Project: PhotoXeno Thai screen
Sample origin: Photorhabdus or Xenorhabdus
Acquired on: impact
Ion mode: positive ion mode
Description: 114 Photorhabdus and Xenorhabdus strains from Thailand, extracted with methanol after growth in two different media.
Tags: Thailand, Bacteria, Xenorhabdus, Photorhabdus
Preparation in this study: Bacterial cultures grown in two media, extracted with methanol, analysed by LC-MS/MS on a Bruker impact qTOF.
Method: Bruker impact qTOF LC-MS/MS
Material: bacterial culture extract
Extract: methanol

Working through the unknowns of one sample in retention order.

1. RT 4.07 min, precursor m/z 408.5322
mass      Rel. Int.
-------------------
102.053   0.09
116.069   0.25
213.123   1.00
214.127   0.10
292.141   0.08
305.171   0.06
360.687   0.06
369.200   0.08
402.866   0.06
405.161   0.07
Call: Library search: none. Formula: undetermined. Low-mass fragments fit 116.069 C5H10NO2+, 102.053 C4H8NO2+.

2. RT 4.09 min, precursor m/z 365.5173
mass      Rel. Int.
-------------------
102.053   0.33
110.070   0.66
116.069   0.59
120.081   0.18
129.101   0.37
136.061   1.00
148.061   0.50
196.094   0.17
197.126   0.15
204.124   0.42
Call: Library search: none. Formula: undetermined. Low-mass fragments fit 116.069 C5H10NO2+, 102.053 C4H8NO2+.

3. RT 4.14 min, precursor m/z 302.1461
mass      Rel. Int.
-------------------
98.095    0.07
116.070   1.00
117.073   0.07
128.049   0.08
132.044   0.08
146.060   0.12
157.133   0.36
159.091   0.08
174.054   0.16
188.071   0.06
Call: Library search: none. Formula: undetermined. Low-mass fragments fit 128.049 C9H6N+, 116.070 C5H10NO2+, 98.095 C6H12N+.

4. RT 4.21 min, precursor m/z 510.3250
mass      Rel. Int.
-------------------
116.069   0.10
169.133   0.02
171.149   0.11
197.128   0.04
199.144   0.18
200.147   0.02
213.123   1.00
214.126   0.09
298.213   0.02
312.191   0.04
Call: [M+H]+ of C25H43N5O6; probably CC(C)C(N)C(=O)NC(C(=O)NC(C(=O)N1CCCC1C(=O)N1CCCC1C(=O)O)C(C)C)C(C)C or a near isomer. Class: Polypeptides. (p = 0.78).
Structure candidates for C25H43N5O6 [M+H]+, most likely first: CC(C)C(N)C(=O)NC(C(=O)NC(C(=O)N1CCCC1C(=O)N1CCCC1C(=O)O)C(C)C)C(C)C 0.78; something else 0.22

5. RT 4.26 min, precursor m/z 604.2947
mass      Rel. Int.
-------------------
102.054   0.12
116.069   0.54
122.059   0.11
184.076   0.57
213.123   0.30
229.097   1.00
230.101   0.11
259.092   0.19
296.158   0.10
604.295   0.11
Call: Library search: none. Formula: undetermined. Low-mass fragments fit 116.069 C5H10NO2+, 102.054 C4H8NO2+.

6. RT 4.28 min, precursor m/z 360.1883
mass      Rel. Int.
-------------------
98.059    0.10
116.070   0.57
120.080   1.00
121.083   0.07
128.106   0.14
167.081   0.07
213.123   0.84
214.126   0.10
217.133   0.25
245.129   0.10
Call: Assigned ions: 217.133 C13H17N2O+, 213.123 C10H17N2O3+, 120.080 C8H10N+, 116.070 C5H10NO2+. [M+H]+ of C19H25N3O4; probably Phe-Pro-Pro, NC(Cc1ccccc1)C(=O)N1CCCC1C(=O)N1CCCC1C(=O)O or a near isomer. (p = 0.74).
Structure candidates for C19H25N3O4 [M+H]+, most likely first: Phe-Pro-Pro, NC(Cc1ccccc1)C(=O)N1CCCC1C(=O)N1CCCC1C(=O)O 0.74; Pro-Phe-Pro, O=C(NC(Cc1ccccc1)C(=O)N1CCCC1C(=O)O)C1CCCN1 0.04; something else 0.22

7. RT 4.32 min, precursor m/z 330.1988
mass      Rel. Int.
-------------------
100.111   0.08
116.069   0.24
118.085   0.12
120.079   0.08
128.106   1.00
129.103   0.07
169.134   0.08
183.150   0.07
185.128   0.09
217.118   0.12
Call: Fragment formulas: 128.106 C7H14NO+, 116.069 C5H10NO2+. Ion formula probably C15H28N3O5+. (p = 0.56)

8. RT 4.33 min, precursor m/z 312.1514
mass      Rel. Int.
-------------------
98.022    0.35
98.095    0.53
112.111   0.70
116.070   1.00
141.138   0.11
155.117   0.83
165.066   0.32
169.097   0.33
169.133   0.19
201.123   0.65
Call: Ion formula probably C14H22N3O5+. This scan alone may not settle the call. (p = 0.74)

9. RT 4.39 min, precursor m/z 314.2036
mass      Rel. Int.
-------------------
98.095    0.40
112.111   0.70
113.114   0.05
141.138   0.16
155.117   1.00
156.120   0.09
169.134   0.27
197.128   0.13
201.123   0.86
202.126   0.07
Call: Main product ions: 201.123 C9H17N2O3+, 155.117 C8H15N2O+. Ion C15H28N3O4+, likely [M+H]+ of C15H27N3O4; structure open. Class: Carboxylic acids and derivatives. (p = 0.72)

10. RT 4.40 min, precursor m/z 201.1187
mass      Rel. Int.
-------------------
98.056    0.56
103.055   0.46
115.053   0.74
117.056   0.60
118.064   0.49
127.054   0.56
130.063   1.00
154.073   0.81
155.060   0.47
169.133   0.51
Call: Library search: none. Formula: undetermined.

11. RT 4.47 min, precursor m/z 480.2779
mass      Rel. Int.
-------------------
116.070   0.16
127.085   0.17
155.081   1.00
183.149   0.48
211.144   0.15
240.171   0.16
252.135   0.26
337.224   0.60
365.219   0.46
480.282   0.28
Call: Fragment formulas: 183.149 C10H19N2O+, 155.081 C7H11N2O2+. Tentatively CCC(C)C(NC(=O)C1CCCN1C(=O)CNC(=O)C1CCCN1)C(=O)N1CCCC1C(=O)O or a related isomer (C23H37N5O6, [M+H]+). (p = 0.56).
Structure candidates for C23H37N5O6 [M+H]+, most likely first: CCC(C)C(NC(=O)C1CCCN1C(=O)CNC(=O)C1CCCN1)C(=O)N1CCCC1C(=O)O 0.56; CC(C)CC(NC(=O)C1CCCN1C(=O)CNC(=O)C1CCCN1)C(=O)N1CCCC1C(=O)O (in silico) 0.03; something else 0.41

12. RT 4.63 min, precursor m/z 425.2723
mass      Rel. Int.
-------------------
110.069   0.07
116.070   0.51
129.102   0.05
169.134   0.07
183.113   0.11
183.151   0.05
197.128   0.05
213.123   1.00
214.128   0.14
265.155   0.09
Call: Peaks explained: 213.123 C10H17N2O3+, 183.113 C9H15N2O2+, 116.070 C5H10NO2+, 110.069 C5H8N3+. Ion C21H37N4O5+, likely [M+H]+ of C21H36N4O5; structure open. (p = 0.78).
Structure candidates for C21H36N4O5 [M+H]+, most likely first: CC(C)CC(N)C(=O)NC(C(=O)N1CCCC1C(=O)N1CCCC1C(=O)O)C(C)C 0.16; CC(C)CC(NC(=O)C(N)C(C)C)C(=O)N1CCCC1C(=O)N1CCCC1C(=O)O (in silico) 0.05; something else 0.79

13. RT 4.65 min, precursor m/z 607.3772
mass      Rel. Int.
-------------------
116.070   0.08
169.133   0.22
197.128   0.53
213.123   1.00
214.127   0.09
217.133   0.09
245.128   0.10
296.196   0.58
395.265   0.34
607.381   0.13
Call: Tentatively CC(C)C(NC(=O)C1CCCN1)C(=O)NC(C(=O)NC(C(=O)N1CCCC1C(=O)N1CCCC1C(=O)O)C(C)C)C(C)C or a related isomer (C30H50N6O7, [M+H]+). (p = 0.64).
Structure candidates for C30H50N6O7 [M+H]+, most likely first: CC(C)C(NC(=O)C1CCCN1)C(=O)NC(C(=O)NC(C(=O)N1CCCC1C(=O)N1CCCC1C(=O)O)C(C)C)C(C)C 0.64; CC(C)C(N)C(=O)N1CCCC1C(=O)NC(C(=O)NC(C(=O)N1CCCC1C(=O)N1CCCC1C(=O)O)C(C)C)C(C)C (in silico) 0.04; something else 0.32

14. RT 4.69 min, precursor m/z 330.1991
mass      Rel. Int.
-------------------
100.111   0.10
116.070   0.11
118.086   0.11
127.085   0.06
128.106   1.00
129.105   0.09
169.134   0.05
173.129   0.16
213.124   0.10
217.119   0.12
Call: Ion formula probably C15H28N3O5+. (p = 0.56)

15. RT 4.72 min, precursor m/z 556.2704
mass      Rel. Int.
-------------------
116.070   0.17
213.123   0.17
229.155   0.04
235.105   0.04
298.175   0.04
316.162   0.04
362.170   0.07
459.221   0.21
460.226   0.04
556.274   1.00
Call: Ion C26H39N5NaO7+, likely [M+Na]+ of C26H39N5O7; structure open. (p = 0.78)

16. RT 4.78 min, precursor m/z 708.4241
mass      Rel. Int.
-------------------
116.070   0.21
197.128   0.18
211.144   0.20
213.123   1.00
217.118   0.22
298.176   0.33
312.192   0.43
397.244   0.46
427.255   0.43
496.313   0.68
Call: [M+H]+ of C34H57N7O9; probably CC(C)C(NC(=O)C(NC(=O)C1CCCN1C(=O)C(N)C(C)O)C(C)C)C(=O)NC(C(=O)N1CCCC1C(=O)N1CCCC1C(=O)O)C(C)C or a near isomer. Class: Polypeptides. (p = 0.71).
Structure candidates for C34H57N7O9 [M+H]+, most likely first: CC(C)C(NC(=O)C(NC(=O)C1CCCN1C(=O)C(N)C(C)O)C(C)C)C(=O)NC(C(=O)N1CCCC1C(=O)N1CCCC1C(=O)O)C(C)C 0.71; something else 0.29

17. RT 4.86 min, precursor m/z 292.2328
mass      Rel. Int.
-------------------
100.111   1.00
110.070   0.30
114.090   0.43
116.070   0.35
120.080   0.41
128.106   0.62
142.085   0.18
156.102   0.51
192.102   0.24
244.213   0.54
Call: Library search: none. Formula: undetermined. Low-mass fragments fit 100.111 C6H14N+.

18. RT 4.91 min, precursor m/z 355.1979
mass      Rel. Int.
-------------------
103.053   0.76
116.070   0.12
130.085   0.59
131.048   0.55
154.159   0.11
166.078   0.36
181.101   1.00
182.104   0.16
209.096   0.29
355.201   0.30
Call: Ion formula probably C21H27N2O3+. (p = 0.79)

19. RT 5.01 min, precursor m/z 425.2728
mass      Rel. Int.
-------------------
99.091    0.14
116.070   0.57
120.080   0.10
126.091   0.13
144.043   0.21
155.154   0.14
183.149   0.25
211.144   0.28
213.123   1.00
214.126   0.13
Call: Ion formula probably C21H37N4O5+. This scan alone may not settle the call. (p = 0.70)

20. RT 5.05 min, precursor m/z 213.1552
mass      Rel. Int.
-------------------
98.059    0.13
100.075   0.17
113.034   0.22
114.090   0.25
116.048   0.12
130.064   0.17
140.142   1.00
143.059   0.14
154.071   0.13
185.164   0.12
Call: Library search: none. Formula: undetermined. Low-mass fragments fit 140.142 C9H18N+.

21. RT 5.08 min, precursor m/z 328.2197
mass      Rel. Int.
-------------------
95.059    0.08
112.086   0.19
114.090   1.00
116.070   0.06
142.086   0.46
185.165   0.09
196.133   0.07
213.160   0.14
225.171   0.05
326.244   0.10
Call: Ion formula probably C16H30N3O4+. (p = 0.51)

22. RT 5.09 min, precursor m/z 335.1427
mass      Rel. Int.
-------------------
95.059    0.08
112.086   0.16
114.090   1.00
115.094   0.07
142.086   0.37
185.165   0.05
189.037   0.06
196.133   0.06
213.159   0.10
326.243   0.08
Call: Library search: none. Candidate ion formulas, none certain: C13H23N2O8+ 0.29; C14H27N2O3S2+ 0.09.

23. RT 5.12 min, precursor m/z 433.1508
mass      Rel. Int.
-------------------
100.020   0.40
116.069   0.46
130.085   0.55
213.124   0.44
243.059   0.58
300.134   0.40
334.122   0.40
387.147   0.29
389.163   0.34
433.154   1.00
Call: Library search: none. Candidate ion formulas, none certain: C20H25N4O5S+ 0.25. Precursor loses CO2 to 389.163, CH2O2 to 387.147. Low-mass fragments fit 116.069 C5H10NO2+.

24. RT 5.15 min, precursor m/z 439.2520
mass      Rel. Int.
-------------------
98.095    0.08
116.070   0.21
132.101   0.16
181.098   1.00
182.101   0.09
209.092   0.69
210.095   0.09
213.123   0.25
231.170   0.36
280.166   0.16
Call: Ion formula probably C21H35N4O6+. (p = 0.79)

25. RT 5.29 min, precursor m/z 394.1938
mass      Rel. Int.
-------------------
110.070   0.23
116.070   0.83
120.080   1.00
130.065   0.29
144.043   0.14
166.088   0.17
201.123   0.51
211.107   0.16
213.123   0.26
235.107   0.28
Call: Ion C19H28N3O6+, likely [M+H]+ of C19H27N3O6; structure open. Class: Polypeptides. This scan alone may not settle the call. (p = 0.92).
Structure candidates for C19H27N3O6 [M+H]+, most likely first: Asp-Phe-Ile, CCC(C)C(NC(=O)C(Cc1ccccc1)NC(=O)C(N)CC(=O)O)C(=O)O 0.07; Asp-Phe-Leu, CC(C)CC(NC(=O)C(Cc1ccccc1)NC(=O)C(N)CC(=O)O)C(=O)O 0.05; something else 0.88

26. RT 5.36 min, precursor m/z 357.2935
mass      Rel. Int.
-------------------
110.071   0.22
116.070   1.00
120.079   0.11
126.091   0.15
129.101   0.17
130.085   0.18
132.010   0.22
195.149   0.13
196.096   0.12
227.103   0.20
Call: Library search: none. Formula: undetermined. Low-mass fragments fit 116.070 C5H10NO2+.

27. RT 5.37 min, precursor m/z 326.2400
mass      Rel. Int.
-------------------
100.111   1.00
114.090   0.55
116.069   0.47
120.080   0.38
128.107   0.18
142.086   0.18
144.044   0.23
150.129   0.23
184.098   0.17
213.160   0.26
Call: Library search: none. Formula: undetermined. Low-mass fragments fit 116.069 C5H10NO2+, 100.111 C6H14N+.

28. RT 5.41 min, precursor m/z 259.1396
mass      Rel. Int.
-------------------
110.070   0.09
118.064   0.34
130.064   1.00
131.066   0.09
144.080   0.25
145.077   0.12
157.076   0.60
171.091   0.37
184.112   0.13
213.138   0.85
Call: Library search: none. Candidate ion formulas, none certain: C15H19N2O2+ 0.12.

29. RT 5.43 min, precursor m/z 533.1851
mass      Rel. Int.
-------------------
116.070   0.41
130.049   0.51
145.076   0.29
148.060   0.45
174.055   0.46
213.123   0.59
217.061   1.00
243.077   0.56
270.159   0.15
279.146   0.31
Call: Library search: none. Formula: undetermined. Low-mass fragments fit 116.070 C5H10NO2+.

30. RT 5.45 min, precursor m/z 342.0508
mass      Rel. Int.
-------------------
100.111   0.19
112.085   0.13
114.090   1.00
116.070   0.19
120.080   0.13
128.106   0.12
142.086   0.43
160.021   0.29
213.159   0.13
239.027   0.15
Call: Ion formula probably C16H12N3O4S+. This scan alone may not settle the call.

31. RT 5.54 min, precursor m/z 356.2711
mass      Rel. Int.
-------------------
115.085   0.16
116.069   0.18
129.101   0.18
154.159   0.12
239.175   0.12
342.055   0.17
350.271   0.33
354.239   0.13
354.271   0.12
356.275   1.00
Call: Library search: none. Formula: undetermined. Low-mass fragments fit 154.159 C10H20N+, 116.069 C5H10NO2+, 115.085 C5H11N2O+.

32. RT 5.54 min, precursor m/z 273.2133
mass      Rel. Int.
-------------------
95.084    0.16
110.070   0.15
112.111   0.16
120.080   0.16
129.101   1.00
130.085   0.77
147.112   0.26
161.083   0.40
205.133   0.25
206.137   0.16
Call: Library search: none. Candidate ion formulas, none certain: C14H29N2O3+ 0.12. Low-mass fragments fit 112.111 C7H14N+.

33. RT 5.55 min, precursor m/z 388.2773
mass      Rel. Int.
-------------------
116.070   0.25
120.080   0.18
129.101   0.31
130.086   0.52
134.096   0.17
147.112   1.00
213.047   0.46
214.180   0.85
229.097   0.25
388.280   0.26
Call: Ion C19H38N3O5+, likely [M+H]+ of C19H37N3O5; structure open. (p = 0.84).
Structure candidates for C19H37N3O5 [M+H]+, most likely first: CCCCCC(O)CC(=O)NC(C(=O)NC(CCCCN)C(=O)O)C(C)C (in silico) 0.20; something else 0.80

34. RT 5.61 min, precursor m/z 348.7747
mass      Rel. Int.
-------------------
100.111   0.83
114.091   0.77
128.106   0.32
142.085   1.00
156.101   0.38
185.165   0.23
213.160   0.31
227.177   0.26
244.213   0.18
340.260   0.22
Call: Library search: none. Formula: undetermined. Low-mass fragments fit 100.111 C6H14N+.
